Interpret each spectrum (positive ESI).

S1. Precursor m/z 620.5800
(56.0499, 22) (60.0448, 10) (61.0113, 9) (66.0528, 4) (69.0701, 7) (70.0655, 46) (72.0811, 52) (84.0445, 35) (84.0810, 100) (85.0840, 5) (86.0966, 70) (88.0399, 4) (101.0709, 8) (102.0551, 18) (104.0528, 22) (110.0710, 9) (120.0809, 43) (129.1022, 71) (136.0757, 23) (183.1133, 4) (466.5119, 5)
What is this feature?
By mass alone: 136.0757 C8H10NO+, 129.1022 C6H13N2O+, 120.0809 C8H10N+, 110.0710 C5H8N3+, 102.0551 C4H8NO2+, 101.0709 C4H9N2O+, 86.0966 C5H12N+, 84.0810 C5H10N+, 84.0445 C4H6NO+, 72.0811 C4H10N+, 70.0655 C4H8N+, 69.0701 C5H9+, 60.0448 C2H6NO+, 56.0499 C3H6N+. Often a marker: 136.0757 (tyrosine immonium), 120.0809 (phenylalanine immonium), 86.0966 (leucine or isoleucine immonium); isomers are possible. RT = 3.9 min

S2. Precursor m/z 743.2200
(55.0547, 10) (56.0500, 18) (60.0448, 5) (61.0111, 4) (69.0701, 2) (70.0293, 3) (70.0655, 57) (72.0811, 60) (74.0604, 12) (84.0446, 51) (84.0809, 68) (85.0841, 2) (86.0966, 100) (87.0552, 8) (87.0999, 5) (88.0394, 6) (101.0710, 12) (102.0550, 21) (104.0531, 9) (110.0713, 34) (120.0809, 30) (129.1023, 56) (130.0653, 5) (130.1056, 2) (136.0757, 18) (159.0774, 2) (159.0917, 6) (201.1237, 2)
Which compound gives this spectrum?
By mass alone: 159.0917 C10H11N2+, 136.0757 C8H10NO+, 129.1023 C6H13N2O+, 120.0809 C8H10N+, 110.0713 C5H8N3+, 102.0550 C4H8NO2+, 101.0710 C4H9N2O+, 88.0394 C3H6NO2+, 87.0552 C3H7N2O+, 86.0966 C5H12N+, 84.0809 C5H10N+, 84.0446 C4H6NO+, 74.0604 C3H8NO+, 72.0811 C4H10N+, 70.0655 C4H8N+, 60.0448 C2H6NO+, 56.0500 C3H6N+, 55.0547 C4H7+. Often a marker: 136.0757 (tyrosine immonium), 120.0809 (phenylalanine immonium), 110.0713 (histidine immonium); isomers are possible. Ranked ion formulas (unconfirmed): C37H35N4O13+ 0.08. RT = 4.6 min

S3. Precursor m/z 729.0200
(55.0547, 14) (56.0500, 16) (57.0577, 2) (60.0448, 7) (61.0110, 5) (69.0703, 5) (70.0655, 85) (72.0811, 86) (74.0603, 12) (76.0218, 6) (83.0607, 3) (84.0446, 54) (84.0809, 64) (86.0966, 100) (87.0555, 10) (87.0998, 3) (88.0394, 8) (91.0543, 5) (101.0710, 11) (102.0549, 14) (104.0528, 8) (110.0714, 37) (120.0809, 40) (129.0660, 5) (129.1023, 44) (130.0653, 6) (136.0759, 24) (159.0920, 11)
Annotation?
By mass alone: 159.0920 C10H11N2+, 136.0759 C8H10NO+, 130.0653 C9H8N+, 129.1023 C6H13N2O+, 120.0809 C8H10N+, 110.0714 C5H8N3+, 102.0549 C4H8NO2+, 101.0710 C4H9N2O+, 91.0543 C7H7+, 88.0394 C3H6NO2+, 87.0555 C3H7N2O+, 86.0966 C5H12N+, 84.0809 C5H10N+, 84.0446 C4H6NO+, 74.0603 C3H8NO+, 72.0811 C4H10N+, 70.0655 C4H8N+, 69.0703 C5H9+, 60.0448 C2H6NO+, 56.0500 C3H6N+, 55.0547 C4H7+. Often a marker: 136.0759 (tyrosine immonium), 120.0809 (phenylalanine immonium), 110.0714 (histidine immonium); isomers are possible. RT = 4.6 min

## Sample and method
Source: Mus musculus
Acquired on: Q Exactive
Method: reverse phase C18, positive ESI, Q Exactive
Extract: methanol-water (1:1)
Dataset: ABX 3D Mouse Plates 1-16
Tags: 3DMouse
